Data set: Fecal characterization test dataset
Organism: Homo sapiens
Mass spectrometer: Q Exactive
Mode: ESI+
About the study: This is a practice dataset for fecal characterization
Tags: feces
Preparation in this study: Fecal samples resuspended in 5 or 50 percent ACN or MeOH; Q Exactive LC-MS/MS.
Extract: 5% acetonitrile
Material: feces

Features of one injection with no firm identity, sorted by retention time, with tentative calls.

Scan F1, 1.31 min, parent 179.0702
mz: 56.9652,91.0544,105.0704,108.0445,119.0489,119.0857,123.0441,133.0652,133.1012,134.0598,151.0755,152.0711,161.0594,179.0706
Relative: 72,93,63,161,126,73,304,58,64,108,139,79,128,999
assignment: -,C7H7+,C8H9+,-,C8H7O+,-,C7H7O2+,C9H9O+,-,-,C9H11O2+,-,C10H9O2+,C10H11O3+ precursor
Call: C10H11O3+; most likely C10H10O3 as [M+H]+. No structure assigned. Estimated probability 0.86.
Possible structures for C10H10O3 [M+H]+ (probability): 5,6-dihydroxy-2-methyl-2,3-dihydroinden-1-one, CC1Cc2cc(O)c(O)cc2C1=O: 13% | 3-(3,4-dihydroxyphenyl)-2-methylprop-2-enal, CC(C=O)=Cc1ccc(O)c(O)c1: 4% | 6,7-dihydroxy-3,4-dihydro-2H-naphthalen-1-one, O=C1CCCc2cc(O)c(O)cc21: 3% | something else: 80%

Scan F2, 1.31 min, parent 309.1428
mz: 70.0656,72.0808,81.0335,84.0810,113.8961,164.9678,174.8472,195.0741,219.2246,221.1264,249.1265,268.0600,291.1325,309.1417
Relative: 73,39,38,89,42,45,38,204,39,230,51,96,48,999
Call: Precursor loses H2O to 291.1325. By mass alone: 84.0810 C5H10N+, 81.0335 C5H5O+, 72.0808 C4H10N+, 70.0656 C4H8N+. No formula scored well. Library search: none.

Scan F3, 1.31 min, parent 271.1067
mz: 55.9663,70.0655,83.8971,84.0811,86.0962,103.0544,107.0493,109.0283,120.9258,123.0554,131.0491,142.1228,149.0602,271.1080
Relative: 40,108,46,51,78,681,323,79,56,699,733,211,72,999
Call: Formula candidates: C15H15N2O3+ (score 0.71, explains 80%); C10H16ClN6O+ (score 0.14, explains 88%). The first would be C15H14N2O3 as [M+H]+. Assuming C15H15N2O3+: main product ions: 149.0602 C9H9O2+, 131.0491 C9H7O+, 123.0554 C6H7N2O+, 109.0283 C6H5O2+, 107.0493 C7H7O+, 103.0544 C8H7+, 84.0811 C5H10N+, 70.0655 C4H8N+. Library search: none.

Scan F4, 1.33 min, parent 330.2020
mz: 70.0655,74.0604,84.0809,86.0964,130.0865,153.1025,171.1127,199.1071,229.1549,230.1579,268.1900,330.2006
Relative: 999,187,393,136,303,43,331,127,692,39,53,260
assignment: C4H8N+,C3H8NO+,C5H10N+,C5H12N+,C6H12NO2+,C8H13N2O+,C8H15N2O2+,C9H15N2O3+,C11H21N2O3+,-,-,C15H28N3O5+ precursor
Call: C15H28N3O5+; most likely C15H27N3O5 as [M+H]+. No structure assigned. Likely class: Carboxylic acids and derivatives. Estimated probability 0.98.
Possible structures for C15H27N3O5 [M+H]+ (probability): Thr-Pro-Ile, CCC(C)C(NC(=O)C1CCCN1C(=O)C(N)C(C)O)C(=O)O: 27% | Thr-Pro-Leu, CC(C)CC(NC(=O)C1CCCN1C(=O)C(N)C(C)O)C(=O)O: 15% | something else: 58%

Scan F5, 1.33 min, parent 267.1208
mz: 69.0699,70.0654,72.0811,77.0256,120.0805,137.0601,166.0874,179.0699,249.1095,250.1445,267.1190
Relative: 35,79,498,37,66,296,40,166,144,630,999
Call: Precursor loses H2O to 249.1095. By mass alone: 120.0805 C8H10N+, 72.0811 C4H10N+, 70.0654 C4H8N+, 69.0699 C5H9+. No formula scored well. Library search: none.

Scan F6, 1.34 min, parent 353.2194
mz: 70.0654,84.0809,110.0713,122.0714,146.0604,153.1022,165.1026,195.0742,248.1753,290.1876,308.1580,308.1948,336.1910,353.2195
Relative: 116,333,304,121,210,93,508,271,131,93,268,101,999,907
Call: Formula candidates: C17H29N4O4+ (score 0.73, explains 70%). Assuming C17H29N4O4+: fragments: 336.1910 C17H26N3O4+, 248.1753 C14H22N3O+, 165.1026 C9H13N2O+, 153.1022 C8H13N2O+, 146.0604 C9H8NO+, 122.0714 C6H8N3+, 110.0713 C5H8N3+, 84.0809 C5H10N+, 70.0654 C4H8N+. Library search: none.

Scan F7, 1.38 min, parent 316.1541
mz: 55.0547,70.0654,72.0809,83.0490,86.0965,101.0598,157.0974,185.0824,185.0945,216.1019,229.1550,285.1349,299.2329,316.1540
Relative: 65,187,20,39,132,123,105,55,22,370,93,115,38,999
assignment: C4H7+,C4H8N+,C4H10N+,C5H7O+,C5H12N+,C5H9O2+,-,-,-,C13H14NO2+,-,C17H19NO3+•,-,C18H22NO4+ precursor
Call: Tentative composition C18H22NO4+. The call may need more than this one scan. Estimated probability 0.67.

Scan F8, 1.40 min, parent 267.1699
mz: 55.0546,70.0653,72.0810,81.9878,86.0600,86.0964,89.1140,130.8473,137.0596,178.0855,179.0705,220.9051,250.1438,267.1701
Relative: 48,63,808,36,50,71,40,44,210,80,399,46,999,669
assignment: C4H7+,C4H8N+,C4H10N+,-,C4H8NO+,C5H12N+,-,-,C8H9O2+,C10H12NO2+,C10H11O3+,-,C14H20NO3+,C14H23N2O3+ precursor
Call: Likely COc1cc(CCC(=O)NCCCCN)ccc1O (C14H22N2O3, [M+H]+). Likely class: Phenols. Estimated probability 0.75.
Possible structures for C14H22N2O3 [M+H]+ (probability): COc1cc(CCC(=O)NCCCCN)ccc1O: 75% | something else: 25%

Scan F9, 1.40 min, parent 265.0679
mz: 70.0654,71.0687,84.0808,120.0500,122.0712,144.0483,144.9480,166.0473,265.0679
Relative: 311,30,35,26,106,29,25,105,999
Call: By mass alone: 122.0712 C6H8N3+, 84.0808 C5H10N+, 70.0654 C4H8N+. No formula scored well. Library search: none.

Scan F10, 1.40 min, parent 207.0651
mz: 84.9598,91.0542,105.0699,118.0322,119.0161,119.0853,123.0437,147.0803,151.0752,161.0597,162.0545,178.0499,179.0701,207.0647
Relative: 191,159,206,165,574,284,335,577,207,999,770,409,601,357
assignment: -,C7H7+,C8H9+,-,-,C9H11+,C7H7O2+,-,C9H11O2+,C10H9O2+,-,-,C10H11O3+,C11H11O4+ precursor
Call: Tentative composition C11H11O4+. The call may need more than this one scan. Estimated probability 0.80.

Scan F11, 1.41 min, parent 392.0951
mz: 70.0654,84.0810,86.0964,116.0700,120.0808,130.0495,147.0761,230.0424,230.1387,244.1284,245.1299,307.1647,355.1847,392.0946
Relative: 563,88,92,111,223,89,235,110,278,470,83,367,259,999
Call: Tentative composition C16H19NNaO9+. This ion alone may not settle the call.

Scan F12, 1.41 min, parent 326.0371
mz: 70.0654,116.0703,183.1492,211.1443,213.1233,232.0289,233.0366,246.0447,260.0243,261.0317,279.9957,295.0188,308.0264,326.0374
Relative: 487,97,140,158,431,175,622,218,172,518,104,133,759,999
assignment: C4H8N+,-,-,-,-,C9H6N5OS+,C9H7N5OS+•,C10H8N5OS+,C10H6N5O2S+,C10H7N5O2S+•,C9H6N5O2S2+,C10H9N5O2S2+•,C11H10N5O2S2+,C11H12N5O3S2+ precursor
Call: Tentatively Urothion, CSc1c(C(O)CO)sc2nc3nc(N)[nH]c(=O)c3nc12 (C11H11N5O3S2, [M+H]+). Estimated probability 0.69.
Possible structures for C11H11N5O3S2 [M+H]+ (probability): Urothion, CSc1c(C(O)CO)sc2nc3nc(N)[nH]c(=O)c3nc12: 69% | something else: 31%

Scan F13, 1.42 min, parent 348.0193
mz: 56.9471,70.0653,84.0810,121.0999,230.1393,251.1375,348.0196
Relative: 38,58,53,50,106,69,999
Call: Ion formula C11H11N5NaO3S2+; adduct and structure open. This ion alone may not settle the call.

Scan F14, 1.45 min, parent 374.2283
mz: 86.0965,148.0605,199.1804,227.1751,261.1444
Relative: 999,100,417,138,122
assignment: C5H12N+,C5H10NO4+,C11H23N2O+,C12H23N2O2+,C11H21N2O5+
Call: [M+H]+ of C17H31N3O6; a weak lead is Ile-Leu-Glu, CCC(C)C(N)C(=O)NC(CC(C)C)C(=O)NC(CCC(=O)O)C(=O)O or something close to it. Estimated probability 0.51.
Possible structures for C17H31N3O6 [M+H]+ (probability): Ile-Ile-Glu, CCC(C)C(N)C(=O)NC(C(=O)NC(CCC(=O)O)C(=O)O)C(C)CC: 6% | Leu-Leu-Glu, CC(C)CC(N)C(=O)NC(CC(C)C)C(=O)NC(CCC(=O)O)C(=O)O: 6% | Ile-Leu-Glu, CCC(C)C(N)C(=O)NC(CC(C)C)C(=O)NC(CCC(=O)O)C(=O)O: 5% | something else: 83%

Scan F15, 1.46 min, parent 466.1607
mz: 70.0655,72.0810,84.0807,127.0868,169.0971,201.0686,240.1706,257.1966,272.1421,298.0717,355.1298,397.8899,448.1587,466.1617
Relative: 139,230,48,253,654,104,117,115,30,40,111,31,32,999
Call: By mass alone: 169.0971 C8H13N2O2+, 127.0868 C6H11N2O+, 84.0807 C5H10N+, 72.0810 C4H10N+, 70.0655 C4H8N+. No formula scored well. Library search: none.

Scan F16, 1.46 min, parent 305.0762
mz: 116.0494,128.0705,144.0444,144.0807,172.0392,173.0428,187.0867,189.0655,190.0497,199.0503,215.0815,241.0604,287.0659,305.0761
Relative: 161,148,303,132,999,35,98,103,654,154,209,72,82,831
assignment: C8H6N+,-,C9H6NO+,C10H10N+,C10H6NO2+,-,C11H11N2O+,C10H9N2O2+,C10H8NO3+,C11H7N2O2+,C12H11N2O2+,C13H9N2O3+,C14H11N2O5+,C14H13N2O6+ precursor
Call: [M+H]+ of C14H12N2O6; a weak lead is 2-(2-oxo-1,2-dihydroquinoline-4-carboxamido)succinic acid, O=C(O)CC(NC(=O)c1cc(O)nc2ccccc12)C(=O)O or something close to it. Likely class: Carboxylic acids and derivatives. Estimated probability 0.50.
Possible structures for C14H12N2O6 [M+H]+ (probability): 2-(2-oxo-1,2-dihydroquinoline-4-carboxamido)succinic acid, O=C(O)CC(NC(=O)c1cc(O)nc2ccccc12)C(=O)O: 30% | something else: 70%

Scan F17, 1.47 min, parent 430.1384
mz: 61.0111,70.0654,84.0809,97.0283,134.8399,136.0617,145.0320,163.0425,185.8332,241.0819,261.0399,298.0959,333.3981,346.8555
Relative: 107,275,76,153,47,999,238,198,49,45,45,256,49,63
assignment: C2H5S+,C4H8N+,C5H10N+,C5H5O2+,-,C5H6N5+,C6H9O2S+,C6H11O3S+,-,C10H13N2O5+,C13H9O6+,-,-,-
Call: C16H24N5O7S+; most likely C16H23N5O7S as [M+H]+. No structure assigned. Likely class: 5'-deoxyribonucleosides. Estimated probability 0.87.
Possible structures for C16H23N5O7S [M+H]+ (probability): CSCC1OC(n2cnc3c(NC4OC(CO)C(O)C4O)ncnc32)C(O)C1O (in silico): 20% | something else: 80%

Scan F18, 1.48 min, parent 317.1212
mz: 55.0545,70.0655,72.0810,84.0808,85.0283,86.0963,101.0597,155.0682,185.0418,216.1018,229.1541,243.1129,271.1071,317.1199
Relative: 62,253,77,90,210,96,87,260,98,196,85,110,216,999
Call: Precursor loses C6H10O5 to 155.0682. By mass alone: 101.0597 C5H9O2+, 86.0963 C5H12N+, 85.0283 C4H5O2+, 84.0808 C5H10N+, 72.0810 C4H10N+, 70.0655 C4H8N+, 55.0545 C4H7+. No formula scored well. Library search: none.

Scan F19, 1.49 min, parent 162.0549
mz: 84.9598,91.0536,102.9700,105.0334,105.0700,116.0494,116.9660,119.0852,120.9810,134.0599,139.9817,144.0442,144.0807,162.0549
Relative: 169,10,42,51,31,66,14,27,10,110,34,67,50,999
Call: Ion formula C9H8NO2+; adduct and structure open. This scan alone may not settle the call.

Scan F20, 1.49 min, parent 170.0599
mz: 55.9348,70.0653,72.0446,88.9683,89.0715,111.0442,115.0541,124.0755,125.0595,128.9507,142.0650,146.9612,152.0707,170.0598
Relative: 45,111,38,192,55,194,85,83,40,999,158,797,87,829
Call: Ion formula C11H8NO+; adduct and structure open. Much of the strong signal is not assigned to this ion.

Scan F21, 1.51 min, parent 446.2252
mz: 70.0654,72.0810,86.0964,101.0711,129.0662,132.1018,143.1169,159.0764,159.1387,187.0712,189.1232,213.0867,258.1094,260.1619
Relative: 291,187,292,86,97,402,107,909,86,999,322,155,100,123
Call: By mass alone: 159.0764 C6H11N2O3+, 132.1018 C6H14NO2+, 129.0662 C5H9N2O2+, 101.0711 C4H9N2O+, 86.0964 C5H12N+, 72.0810 C4H10N+, 70.0654 C4H8N+. No formula scored well. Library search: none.

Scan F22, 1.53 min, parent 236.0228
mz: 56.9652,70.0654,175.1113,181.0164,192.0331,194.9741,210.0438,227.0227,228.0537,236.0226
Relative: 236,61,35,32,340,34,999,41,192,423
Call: Reads as calcium adduct ion (CaC9H10NO4+). Estimated probability 0.58.

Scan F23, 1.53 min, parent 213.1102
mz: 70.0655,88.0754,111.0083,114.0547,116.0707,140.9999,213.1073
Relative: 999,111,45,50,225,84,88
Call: By mass alone: 88.0754 C4H10NO+, 70.0655 C4H8N+. No formula scored well. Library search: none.

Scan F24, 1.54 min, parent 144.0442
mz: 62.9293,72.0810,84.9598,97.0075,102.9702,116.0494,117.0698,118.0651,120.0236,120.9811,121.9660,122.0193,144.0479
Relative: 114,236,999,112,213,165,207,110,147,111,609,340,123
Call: Ion formula C9H6NO+; adduct and structure open. This ion alone may not settle the call.

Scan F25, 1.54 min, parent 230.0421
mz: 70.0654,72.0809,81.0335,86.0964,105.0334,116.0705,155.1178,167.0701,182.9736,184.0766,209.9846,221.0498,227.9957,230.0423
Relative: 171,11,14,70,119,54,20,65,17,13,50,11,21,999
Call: Tentative composition C10H9NNaO4+. This ion alone may not settle the call.

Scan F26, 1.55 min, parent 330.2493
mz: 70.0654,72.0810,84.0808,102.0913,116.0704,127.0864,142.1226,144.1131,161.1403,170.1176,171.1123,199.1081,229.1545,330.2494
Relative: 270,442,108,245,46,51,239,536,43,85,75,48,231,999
assignment: C4H8N+,C4H10N+,C5H10N+,C5H12NO+,C5H10NO2+,C6H11N2O+,C8H16NO+,C6H14N3O+,C6H17N4O+,C9H16NO2+,C8H15N2O2+,C9H15N2O3+,C11H21N2O3+,C15H32N5O3+ precursor
Call: Tentative composition C15H32N5O3+. Likely class: Carboxylic acids and derivatives. Estimated probability 0.75.

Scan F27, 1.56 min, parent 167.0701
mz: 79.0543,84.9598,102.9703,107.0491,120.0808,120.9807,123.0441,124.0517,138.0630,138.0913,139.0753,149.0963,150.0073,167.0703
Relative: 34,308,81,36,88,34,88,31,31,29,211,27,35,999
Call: Precursor loses CO to 139.0753, C2H4O2 to 107.0491. By mass alone: 123.0441 C7H7O2+, 107.0491 C7H7O+, 79.0543 C6H7+. No formula scored well. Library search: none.

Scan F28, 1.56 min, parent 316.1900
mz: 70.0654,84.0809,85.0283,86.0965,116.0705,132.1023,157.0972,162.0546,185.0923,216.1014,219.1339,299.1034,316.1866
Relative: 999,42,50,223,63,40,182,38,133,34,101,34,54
assignment: C4H8N+,C5H10N+,C4H5O2+,C5H12N+,C5H10NO2+,C6H14NO2+,-,-,-,-,-,-,-
Call: Tentative composition C19H26NO3+. The call may need more than this one scan. Estimated probability 0.72.
Possible structures for C19H25NO3 [M+H]+ (probability): O=C(C=CC=CCCCCc1ccc(O)c(O)c1)N1CCCC1 (in silico): 12% | something else: 88%

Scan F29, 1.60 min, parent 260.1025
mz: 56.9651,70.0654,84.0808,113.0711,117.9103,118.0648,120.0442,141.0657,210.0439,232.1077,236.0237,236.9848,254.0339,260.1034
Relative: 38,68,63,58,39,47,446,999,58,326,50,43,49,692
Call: Precursor loses CO to 232.1077. Formula candidates: C13H14N3O3+ (score 0.77, explains 65%). The first would be C13H13N3O3 as [M+H]+. Assuming C13H14N3O3+: peaks explained: 232.1077 C12H14N3O2+, 141.0657 C6H9N2O2+, 120.0442 C7H6NO+, 118.0648 C8H8N+, 113.0711 C5H9N2O+, 84.0808 C5H10N+, 70.0654 C4H8N+. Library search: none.
